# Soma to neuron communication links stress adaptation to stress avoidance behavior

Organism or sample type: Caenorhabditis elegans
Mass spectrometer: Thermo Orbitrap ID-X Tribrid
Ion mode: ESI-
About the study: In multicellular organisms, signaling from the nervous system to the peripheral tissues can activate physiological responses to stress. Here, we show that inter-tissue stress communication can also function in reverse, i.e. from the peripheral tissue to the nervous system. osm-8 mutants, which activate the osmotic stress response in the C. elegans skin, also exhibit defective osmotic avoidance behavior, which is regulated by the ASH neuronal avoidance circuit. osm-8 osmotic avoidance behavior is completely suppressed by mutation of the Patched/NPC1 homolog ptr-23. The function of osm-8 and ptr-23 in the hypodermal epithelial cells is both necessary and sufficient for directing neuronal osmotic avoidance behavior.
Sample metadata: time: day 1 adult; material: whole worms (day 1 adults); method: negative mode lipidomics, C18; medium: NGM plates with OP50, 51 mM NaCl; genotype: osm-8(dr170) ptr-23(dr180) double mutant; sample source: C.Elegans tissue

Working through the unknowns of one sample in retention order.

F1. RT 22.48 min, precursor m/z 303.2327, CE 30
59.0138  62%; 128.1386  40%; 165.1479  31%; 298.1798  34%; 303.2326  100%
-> Ion formula C20H31O2-; adduct and structure open. A better scan would help confirm this.

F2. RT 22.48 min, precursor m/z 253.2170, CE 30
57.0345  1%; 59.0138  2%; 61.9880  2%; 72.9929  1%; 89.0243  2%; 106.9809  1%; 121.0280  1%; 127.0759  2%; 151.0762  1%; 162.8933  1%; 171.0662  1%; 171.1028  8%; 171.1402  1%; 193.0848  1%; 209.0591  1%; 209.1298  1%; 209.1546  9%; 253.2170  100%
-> Ion formula C16H29O2-; adduct and structure open.

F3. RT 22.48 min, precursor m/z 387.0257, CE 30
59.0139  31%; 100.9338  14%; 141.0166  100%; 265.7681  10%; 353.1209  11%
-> Reads as salt cluster ion (C10H15O10Na4-). (p = 0.86)

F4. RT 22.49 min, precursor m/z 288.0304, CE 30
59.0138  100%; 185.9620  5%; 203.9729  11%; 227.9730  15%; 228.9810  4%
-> Tentative formulas, best first: C7H15NO7PS- 0.10. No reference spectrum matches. The spectrum may be mixed.

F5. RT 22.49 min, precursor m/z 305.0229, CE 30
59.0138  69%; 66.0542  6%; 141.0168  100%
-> Reads as salt cluster ion (C8H12O8Na3-). A better scan would help confirm this. (p = 0.94)

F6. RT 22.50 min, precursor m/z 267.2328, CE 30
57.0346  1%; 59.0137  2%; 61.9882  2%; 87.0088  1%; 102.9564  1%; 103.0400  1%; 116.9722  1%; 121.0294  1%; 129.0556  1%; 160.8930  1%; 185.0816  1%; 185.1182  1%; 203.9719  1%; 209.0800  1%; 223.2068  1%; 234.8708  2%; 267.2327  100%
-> Best ion formula, uncertain: C17H31O2-.

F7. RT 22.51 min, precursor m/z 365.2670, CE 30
59.0138  10% <C2H3O2->; 118.9693  6%; 119.9468  7%; 283.2642  100% <C18H35O2->; 365.2669  15% <precursor>
-> Best ion formula, uncertain: C20H38NaO4-. Another ion of the same compound would help confirm this. (p = 0.86)

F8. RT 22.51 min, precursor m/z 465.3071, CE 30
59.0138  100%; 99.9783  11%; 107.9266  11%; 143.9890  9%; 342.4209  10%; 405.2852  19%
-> Tentative formulas, best first: C23H45O9- 0.12. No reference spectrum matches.

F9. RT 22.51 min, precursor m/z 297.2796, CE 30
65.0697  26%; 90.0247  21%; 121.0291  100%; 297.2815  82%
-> Best ion formula, uncertain: C19H37O2-. The spectrum may be mixed.

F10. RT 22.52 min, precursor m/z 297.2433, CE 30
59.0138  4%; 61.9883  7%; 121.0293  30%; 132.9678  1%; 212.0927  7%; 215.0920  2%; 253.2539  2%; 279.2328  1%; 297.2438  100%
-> Ion formula C18H33O3-; adduct and structure open. The spectrum may be mixed.

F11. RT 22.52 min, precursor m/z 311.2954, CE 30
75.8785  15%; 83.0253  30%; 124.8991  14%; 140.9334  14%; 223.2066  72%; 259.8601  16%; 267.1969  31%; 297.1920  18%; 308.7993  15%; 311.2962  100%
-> Best ion formula, uncertain: C20H39O2-. The spectrum may be mixed.

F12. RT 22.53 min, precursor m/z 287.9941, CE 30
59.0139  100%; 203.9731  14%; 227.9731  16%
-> Precursor loses C2H4O2 to 227.9731. Tentative formulas, best first: C8H8N3O5P2- 0.74; C6H11NO8PS- 0.14. Top candidate: [M-H]- of C8H9N3O5P2. If C8H8N3O5P2-: assigned ions: 227.9731 C6H4N3O3P2-, 203.9731 C4H4N3O3P2-, 59.0139 C2H3O2-. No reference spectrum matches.

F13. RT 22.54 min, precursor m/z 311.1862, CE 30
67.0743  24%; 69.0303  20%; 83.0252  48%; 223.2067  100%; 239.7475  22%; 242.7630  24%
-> Ion formula C17H27O5-; adduct and structure open. A better scan would help confirm this. The spectrum may be mixed.

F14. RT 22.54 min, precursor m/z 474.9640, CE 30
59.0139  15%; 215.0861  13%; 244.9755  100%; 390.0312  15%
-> Likely inorganic or metal-containing ion. A better scan would help confirm this. (p = 0.78) The spectrum may be mixed.

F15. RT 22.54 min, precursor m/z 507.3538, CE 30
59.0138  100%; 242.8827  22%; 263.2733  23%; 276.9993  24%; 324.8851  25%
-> Tentative formulas, best first: C26H51O9- 0.40. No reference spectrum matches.

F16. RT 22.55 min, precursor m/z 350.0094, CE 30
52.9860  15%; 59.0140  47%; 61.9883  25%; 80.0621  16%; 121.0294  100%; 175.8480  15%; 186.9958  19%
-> Tentative formulas, best first: C15H10Cl2N3O3- 0.14. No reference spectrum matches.

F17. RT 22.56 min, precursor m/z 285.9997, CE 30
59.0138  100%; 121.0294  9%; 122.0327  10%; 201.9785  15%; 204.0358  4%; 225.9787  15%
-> Precursor loses C2H4O2 to 225.9787. Tentative formulas, best first: C6H10ClN3O6P- 0.24; C7H10Cl2N3O5- 0.23; C5H10N3O7P2- 0.12. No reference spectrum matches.

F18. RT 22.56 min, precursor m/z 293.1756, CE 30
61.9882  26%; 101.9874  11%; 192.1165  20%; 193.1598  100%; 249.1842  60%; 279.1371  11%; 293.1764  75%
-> Ion formula C17H25O4-; adduct and structure open. A better scan would help confirm this.

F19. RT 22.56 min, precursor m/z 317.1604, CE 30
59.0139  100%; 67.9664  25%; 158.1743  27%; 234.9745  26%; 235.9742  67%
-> Best ion formula, uncertain: C15H25O7-. A better scan would help confirm this. Some main peaks are unassigned, so the spectrum may be mixed. The spectrum may be mixed.

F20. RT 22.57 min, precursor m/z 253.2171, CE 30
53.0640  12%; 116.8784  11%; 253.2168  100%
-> Best ion formula, uncertain: C16H29O2-. A better scan would help confirm this.

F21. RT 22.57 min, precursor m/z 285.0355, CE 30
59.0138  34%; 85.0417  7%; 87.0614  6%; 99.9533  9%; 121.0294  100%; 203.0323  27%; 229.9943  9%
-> Tentative formulas, best first: C10H9N2O8- 0.22. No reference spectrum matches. The spectrum may be mixed.

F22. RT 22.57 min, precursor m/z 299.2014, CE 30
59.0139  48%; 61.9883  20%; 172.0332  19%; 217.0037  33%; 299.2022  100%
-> Best ion formula, uncertain: C20H27O2-. A better scan would help confirm this. The spectrum may be mixed.

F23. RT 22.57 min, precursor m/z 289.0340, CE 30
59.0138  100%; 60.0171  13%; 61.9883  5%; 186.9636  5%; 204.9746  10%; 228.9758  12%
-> Formula: undetermined. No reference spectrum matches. The spectrum may be mixed.

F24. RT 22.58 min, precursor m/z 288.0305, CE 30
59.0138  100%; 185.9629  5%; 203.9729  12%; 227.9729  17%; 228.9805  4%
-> Tentative formulas, best first: C7H15NO7PS- 0.18. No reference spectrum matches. The spectrum may be mixed.

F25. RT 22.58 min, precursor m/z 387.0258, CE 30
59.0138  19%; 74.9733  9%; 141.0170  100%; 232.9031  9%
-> Reads as salt cluster ion (C10H15O10Na4-). A better scan would help confirm this. (p = 0.87)
